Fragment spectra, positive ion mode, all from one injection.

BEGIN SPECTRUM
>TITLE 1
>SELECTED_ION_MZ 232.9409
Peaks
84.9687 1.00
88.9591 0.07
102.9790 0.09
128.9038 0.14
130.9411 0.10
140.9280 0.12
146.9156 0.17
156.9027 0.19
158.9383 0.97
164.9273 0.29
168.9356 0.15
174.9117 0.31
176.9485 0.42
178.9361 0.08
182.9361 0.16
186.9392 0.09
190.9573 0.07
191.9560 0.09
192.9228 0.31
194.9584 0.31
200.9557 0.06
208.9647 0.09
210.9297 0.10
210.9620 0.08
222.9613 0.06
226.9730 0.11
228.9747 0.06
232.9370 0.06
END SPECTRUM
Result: Likely inorganic or metal-containing ion. Retention 12.5 min.

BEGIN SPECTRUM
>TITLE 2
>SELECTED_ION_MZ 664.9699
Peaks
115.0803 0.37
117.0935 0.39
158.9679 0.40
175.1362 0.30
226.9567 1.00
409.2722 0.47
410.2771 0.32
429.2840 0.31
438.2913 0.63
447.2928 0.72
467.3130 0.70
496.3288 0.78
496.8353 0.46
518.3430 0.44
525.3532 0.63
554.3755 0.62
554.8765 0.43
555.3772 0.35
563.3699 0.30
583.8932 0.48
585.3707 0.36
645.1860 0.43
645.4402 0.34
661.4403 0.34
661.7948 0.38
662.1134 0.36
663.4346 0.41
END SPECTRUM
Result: Likely inorganic or metal-containing ion. A better scan would help confirm this. Retention 11.7 min.

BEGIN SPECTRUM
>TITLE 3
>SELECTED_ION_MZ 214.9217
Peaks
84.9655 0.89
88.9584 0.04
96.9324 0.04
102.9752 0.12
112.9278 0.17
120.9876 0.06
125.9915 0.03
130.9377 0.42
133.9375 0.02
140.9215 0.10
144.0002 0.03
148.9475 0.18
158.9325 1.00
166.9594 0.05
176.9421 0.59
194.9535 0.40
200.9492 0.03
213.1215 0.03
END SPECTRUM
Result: Likely inorganic or metal-containing ion. Retention 12.5 min.

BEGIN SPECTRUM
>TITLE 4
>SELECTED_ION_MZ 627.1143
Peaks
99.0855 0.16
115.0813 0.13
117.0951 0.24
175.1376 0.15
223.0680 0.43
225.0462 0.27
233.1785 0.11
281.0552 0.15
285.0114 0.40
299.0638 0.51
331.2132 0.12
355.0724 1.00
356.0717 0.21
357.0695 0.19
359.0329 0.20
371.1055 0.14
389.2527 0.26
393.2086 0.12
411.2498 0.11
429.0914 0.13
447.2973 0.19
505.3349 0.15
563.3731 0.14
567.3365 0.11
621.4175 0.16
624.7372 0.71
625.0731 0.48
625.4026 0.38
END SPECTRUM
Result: Likely siloxane background ion. Retention 9.0 min.

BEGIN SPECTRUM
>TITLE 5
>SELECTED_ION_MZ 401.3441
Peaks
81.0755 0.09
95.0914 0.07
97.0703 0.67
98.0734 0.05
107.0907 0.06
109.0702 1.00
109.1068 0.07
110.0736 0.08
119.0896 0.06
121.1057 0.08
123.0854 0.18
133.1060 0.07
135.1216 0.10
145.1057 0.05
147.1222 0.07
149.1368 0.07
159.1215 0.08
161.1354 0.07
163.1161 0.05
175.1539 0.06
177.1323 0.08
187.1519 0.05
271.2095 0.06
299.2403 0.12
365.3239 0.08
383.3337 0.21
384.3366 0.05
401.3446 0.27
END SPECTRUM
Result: C27H45O2+; most likely C27H44O2 as [M+H]+. No structure assigned. Some main peaks are unassigned, so the spectrum may be mixed. Retention 8.2 min.

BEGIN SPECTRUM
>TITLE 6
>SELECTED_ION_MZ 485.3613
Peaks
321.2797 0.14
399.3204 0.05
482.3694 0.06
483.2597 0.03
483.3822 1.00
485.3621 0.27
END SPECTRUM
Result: The ion is C29H50NaO4+. Another ion of the same compound would help confirm this. Some main peaks are unassigned, so the spectrum may be mixed. Retention 8.1 min.

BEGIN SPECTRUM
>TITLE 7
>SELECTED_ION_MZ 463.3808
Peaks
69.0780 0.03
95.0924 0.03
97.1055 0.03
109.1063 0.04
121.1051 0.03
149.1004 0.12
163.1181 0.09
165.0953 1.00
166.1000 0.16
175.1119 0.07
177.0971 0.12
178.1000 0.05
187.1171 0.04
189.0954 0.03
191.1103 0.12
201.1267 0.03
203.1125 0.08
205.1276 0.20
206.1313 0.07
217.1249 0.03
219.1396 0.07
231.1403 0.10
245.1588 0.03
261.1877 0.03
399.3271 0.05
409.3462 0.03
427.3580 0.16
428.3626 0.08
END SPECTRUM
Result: The ion is C29H51O4+. Another ion of the same compound would help confirm this. Some main peaks are unassigned, so the spectrum may be mixed. Retention 8.3 min.

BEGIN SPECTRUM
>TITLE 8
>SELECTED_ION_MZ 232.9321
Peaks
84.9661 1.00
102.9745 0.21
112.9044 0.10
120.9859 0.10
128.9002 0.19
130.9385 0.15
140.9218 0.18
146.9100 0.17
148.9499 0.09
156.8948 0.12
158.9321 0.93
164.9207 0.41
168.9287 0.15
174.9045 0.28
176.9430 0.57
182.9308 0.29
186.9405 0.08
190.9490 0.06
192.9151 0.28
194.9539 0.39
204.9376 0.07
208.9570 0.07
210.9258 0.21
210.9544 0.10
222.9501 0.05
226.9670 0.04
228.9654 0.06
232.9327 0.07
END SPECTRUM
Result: Likely inorganic or metal-containing ion. Retention 12.5 min.

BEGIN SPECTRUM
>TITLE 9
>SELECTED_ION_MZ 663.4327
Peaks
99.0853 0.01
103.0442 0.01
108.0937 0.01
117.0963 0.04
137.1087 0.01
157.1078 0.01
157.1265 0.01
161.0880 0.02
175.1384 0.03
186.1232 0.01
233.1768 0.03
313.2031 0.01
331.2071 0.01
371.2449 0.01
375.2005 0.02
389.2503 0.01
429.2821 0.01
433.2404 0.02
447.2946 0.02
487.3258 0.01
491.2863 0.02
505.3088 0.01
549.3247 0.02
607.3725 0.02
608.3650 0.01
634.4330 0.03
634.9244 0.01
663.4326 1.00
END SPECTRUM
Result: Losses from the precursor: C4H8 to 607.3725. By mass alone: 137.1087 C8H13N2+. Retention 8.2 min.

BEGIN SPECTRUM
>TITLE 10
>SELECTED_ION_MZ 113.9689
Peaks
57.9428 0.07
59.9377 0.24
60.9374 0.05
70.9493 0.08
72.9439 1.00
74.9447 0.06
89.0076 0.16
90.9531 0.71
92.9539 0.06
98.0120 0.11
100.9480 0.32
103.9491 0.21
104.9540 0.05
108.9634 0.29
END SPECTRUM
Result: Likely inorganic or metal-containing ion. Retention 12.4 min.

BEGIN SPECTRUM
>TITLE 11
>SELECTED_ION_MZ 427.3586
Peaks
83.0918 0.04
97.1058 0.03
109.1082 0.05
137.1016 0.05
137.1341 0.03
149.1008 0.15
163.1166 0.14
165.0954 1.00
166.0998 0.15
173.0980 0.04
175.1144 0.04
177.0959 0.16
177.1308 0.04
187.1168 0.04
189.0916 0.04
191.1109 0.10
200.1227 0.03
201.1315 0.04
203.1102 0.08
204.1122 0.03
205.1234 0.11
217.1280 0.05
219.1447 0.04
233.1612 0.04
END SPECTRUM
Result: Best ion formula, uncertain: C29H47O2+. A better scan would help confirm this. Some main peaks are unassigned, so the spectrum may be mixed. Retention 8.3 min.

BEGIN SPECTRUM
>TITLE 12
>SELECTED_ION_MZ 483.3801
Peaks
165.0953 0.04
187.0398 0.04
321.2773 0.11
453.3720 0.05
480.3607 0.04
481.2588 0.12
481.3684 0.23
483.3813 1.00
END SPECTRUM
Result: Best ion formula, uncertain: C30H52NaO3+. A better scan would help confirm this. Retention 8.2 min.

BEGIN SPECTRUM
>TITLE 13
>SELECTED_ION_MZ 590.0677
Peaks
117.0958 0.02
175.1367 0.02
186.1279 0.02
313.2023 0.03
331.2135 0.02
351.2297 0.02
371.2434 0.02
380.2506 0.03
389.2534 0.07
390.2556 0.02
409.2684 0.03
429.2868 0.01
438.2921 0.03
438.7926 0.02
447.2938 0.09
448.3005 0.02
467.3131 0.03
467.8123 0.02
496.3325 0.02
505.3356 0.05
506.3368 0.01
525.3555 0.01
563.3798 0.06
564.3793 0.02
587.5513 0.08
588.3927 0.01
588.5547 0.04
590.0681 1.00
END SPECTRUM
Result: Likely inorganic or metal-containing ion. A better scan would help confirm this. Retention 10.1 min.

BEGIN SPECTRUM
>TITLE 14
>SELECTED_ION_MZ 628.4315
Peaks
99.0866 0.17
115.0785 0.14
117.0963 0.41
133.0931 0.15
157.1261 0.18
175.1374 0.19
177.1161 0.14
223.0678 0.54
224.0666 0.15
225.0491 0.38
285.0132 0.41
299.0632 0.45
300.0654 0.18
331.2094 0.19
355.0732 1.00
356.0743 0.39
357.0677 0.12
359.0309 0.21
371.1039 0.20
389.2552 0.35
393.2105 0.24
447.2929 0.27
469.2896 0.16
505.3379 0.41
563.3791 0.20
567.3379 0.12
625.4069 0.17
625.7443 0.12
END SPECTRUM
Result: Likely siloxane background ion. Retention 9.0 min.

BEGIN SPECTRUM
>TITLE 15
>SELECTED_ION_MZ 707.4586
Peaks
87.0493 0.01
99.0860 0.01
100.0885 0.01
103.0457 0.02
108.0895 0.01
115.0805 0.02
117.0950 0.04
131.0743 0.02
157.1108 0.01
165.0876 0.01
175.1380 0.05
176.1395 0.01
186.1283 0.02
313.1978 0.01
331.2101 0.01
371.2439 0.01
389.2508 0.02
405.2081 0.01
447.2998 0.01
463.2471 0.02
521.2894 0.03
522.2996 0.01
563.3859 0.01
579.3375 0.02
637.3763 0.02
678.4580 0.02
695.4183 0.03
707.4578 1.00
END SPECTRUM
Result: Best ion formula, uncertain: C34H68NaO13+. A better scan would help confirm this. Retention 8.1 min.

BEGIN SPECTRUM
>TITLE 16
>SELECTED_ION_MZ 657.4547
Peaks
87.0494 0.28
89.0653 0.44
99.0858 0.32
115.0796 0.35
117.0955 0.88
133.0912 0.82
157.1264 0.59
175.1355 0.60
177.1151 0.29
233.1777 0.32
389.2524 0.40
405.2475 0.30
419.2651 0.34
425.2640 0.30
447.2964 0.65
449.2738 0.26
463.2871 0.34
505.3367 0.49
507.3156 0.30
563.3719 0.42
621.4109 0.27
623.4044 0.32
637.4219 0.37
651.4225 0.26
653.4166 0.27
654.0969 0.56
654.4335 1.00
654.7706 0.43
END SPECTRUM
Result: Best ion formula, uncertain: C34H66NaO10+. The call may need more than this one scan. Some main peaks are unassigned, so the spectrum may be mixed. Retention 9.5 min.

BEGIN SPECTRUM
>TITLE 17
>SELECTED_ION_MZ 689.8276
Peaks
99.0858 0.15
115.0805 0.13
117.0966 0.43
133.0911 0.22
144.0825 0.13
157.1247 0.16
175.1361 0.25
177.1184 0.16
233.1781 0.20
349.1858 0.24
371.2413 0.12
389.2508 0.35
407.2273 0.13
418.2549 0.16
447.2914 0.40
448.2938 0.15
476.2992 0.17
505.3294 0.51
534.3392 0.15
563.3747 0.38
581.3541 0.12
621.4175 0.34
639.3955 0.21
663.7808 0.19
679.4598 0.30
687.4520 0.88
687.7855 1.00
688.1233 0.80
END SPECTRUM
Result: By mass alone: 157.1247 C9H17O2+, 144.0825 C10H10N+. Retention 9.7 min.

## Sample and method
Organism: Mus musculus
Instrument: impact
Health: healthy
Material: feces
Time: day 3 post-infection
Infection phase: post
Extract: 50% methanol
Latitude and longitude as deposited: 32.84 N, 117.26 W
Method: LC-MS C18 positive ESI, maXis Impact
Treatment: uninfected control
